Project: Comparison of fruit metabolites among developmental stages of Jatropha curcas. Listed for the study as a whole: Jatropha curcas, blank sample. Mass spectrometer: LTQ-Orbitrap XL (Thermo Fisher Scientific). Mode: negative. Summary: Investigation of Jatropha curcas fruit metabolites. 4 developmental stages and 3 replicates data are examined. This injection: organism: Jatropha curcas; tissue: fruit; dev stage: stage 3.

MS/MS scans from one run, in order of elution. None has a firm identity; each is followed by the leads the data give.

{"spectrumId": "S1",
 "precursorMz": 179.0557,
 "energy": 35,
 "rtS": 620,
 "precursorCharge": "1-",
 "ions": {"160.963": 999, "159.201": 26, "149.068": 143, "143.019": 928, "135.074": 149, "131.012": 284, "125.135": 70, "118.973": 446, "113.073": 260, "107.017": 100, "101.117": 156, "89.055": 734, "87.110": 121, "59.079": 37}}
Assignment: Tentative composition C6H11O6-. This scan alone may not settle the call. Much of the strong signal is not assigned to this ion.

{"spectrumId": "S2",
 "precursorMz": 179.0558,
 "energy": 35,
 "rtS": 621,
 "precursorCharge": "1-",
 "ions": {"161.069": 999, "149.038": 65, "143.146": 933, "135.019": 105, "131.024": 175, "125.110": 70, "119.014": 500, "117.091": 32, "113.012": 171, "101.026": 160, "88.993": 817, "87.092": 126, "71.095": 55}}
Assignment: Tentative composition C6H11O6-. This scan alone may not settle the call. Much of the strong signal is not assigned to this ion.

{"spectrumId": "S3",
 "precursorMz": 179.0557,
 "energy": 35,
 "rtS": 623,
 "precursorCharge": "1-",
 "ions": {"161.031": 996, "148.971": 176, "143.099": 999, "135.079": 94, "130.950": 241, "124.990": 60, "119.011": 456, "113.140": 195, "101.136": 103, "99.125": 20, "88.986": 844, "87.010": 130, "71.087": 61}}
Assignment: Tentative composition C6H11O6-. This scan alone may not settle the call. Much of the strong signal is not assigned to this ion.

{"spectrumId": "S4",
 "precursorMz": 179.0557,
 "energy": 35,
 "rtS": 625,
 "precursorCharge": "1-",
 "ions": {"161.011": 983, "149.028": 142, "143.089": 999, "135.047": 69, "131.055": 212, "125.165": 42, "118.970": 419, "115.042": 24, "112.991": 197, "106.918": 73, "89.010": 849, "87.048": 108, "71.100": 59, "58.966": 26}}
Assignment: Tentative composition C6H11O6-. This scan alone may not settle the call. Much of the strong signal is not assigned to this ion.

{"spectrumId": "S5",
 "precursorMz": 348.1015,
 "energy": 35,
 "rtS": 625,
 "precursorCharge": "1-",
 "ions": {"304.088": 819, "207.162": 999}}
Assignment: Tentative composition C16H18N3O4S-. This scan alone may not settle the call. Much of the strong signal is not assigned to this ion.

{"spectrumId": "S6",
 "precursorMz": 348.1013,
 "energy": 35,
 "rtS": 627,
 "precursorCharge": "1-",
 "ions": {"304.112": [822, "C15H18N3O2S- (CO2 lost)"], "207.036": 999}}
Assignment: Tentatively Ampicillin, CC1(C)SC2C(NC(=O)C(N)c3ccccc3)C(=O)N2C1C(=O)O or a related isomer (C16H19N3O4S, [M-H]-). This scan alone may not settle the call.
Candidates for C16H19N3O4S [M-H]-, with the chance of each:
- 68% Ampicillin, CC1(C)SC2C(NC(=O)C(N)c3ccccc3)C(=O)N2C1C(=O)O
- 3% Penicillin T, CC1(C)SC2C(NC(=O)Cc3ccc(N)cc3)C(=O)N2C1C(=O)O
- 29% something else

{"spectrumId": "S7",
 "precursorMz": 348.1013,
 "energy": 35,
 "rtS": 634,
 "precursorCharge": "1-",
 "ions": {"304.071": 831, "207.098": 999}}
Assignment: Tentative composition C16H18N3O4S-. This scan alone may not settle the call. Much of the strong signal is not assigned to this ion.

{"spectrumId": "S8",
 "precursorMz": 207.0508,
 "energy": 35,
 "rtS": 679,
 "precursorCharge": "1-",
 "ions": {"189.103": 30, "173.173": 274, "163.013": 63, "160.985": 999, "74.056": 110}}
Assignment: Composition C7H11O7-; not identified further. This ion alone may not settle the call. Much of the strong signal is not assigned to this ion.

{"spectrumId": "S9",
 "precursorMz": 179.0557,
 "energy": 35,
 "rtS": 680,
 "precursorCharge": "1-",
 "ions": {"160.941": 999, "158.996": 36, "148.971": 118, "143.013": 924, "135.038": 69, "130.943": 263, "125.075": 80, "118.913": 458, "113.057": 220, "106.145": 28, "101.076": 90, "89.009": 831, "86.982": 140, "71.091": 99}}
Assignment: Tentative composition C6H11O6-. This ion alone may not settle the call. Much of the strong signal is not assigned to this ion.

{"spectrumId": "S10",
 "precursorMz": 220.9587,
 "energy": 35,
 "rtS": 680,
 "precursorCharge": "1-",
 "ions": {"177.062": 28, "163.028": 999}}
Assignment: Tentative composition C8H5Cl2O3-. What was isolated is the M+2 isotope of that ion.

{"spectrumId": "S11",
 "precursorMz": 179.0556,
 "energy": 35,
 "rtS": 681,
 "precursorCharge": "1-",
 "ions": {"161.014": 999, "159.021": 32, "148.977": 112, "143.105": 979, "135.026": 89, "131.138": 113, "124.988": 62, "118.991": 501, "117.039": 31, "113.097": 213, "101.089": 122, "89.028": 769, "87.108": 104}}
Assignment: Composition C6H11O6-; not identified further. This ion alone may not settle the call. Much of the strong signal is not assigned to this ion.

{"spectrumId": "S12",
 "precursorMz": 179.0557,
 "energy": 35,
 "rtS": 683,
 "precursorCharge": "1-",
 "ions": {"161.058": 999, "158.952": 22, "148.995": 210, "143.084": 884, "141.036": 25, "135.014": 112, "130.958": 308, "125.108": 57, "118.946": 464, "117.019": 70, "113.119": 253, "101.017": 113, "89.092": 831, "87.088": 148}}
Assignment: Tentative composition C6H11O6-. This ion alone may not settle the call. Much of the strong signal is not assigned to this ion.

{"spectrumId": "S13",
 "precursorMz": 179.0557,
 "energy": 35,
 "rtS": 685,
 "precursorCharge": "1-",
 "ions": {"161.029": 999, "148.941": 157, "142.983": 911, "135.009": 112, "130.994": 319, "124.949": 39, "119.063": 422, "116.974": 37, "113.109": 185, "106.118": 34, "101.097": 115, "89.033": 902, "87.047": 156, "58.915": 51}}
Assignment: Tentative composition C6H11O6-. This ion alone may not settle the call. Much of the strong signal is not assigned to this ion.

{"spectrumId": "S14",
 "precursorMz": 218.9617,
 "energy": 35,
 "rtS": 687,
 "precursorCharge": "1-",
 "ions": {"175.066": 23, "160.957": [999, "C6H3Cl2O- from *Oc1ccc(Cl)cc1Cl"]}}
Assignment: Likely 2,4-Dichlorophenoxyacetic acid, O=C(O)COc1ccc(Cl)cc1Cl (C8H6Cl2O3, [M-H]-). Class: Benzene and substituted derivatives.
Candidates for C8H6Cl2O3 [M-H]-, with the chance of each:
- 74% 2,4-Dichlorophenoxyacetic acid, O=C(O)COc1ccc(Cl)cc1Cl
- 26% something else

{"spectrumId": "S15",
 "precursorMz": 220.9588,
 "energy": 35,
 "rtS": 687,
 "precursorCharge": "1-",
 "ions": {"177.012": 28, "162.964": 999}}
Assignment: Tentative composition C8H5Cl2O3-. What was isolated is the M+2 isotope of that ion.

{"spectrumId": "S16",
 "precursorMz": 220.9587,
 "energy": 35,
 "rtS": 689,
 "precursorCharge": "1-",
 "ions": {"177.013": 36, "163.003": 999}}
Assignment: Composition C8H5Cl2O3-; not identified further. What was isolated is the M+2 isotope of that ion.

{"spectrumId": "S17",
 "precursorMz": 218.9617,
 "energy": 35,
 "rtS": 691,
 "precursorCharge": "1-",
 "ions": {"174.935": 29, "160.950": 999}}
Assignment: Tentative composition C8H5Cl2O3-. Much of the strong signal is not assigned to this ion.

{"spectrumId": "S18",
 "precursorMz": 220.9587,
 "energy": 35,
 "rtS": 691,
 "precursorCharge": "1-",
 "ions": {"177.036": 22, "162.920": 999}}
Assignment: Tentative composition C8H5Cl2O3-. What was isolated is the M+2 isotope of that ion.

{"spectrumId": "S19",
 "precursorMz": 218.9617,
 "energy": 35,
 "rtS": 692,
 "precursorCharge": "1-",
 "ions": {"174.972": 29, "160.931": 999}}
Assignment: Reads as inorganic or metal-containing ion.

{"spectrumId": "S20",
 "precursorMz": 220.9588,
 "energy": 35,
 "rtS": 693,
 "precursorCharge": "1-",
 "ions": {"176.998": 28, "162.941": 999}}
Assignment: Tentative composition C8H5Cl2O3-. What was isolated is the M+2 isotope of that ion.

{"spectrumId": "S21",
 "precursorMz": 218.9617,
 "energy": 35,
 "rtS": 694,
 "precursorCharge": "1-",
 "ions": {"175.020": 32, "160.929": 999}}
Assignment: Composition C8H5Cl2O3-; not identified further. This scan alone may not settle the call. Much of the strong signal is not assigned to this ion.

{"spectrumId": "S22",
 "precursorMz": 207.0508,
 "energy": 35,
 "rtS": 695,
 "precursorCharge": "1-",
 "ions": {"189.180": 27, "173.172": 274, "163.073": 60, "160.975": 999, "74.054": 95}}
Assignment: Composition C7H11O7-; not identified further. This ion alone may not settle the call. Much of the strong signal is not assigned to this ion.
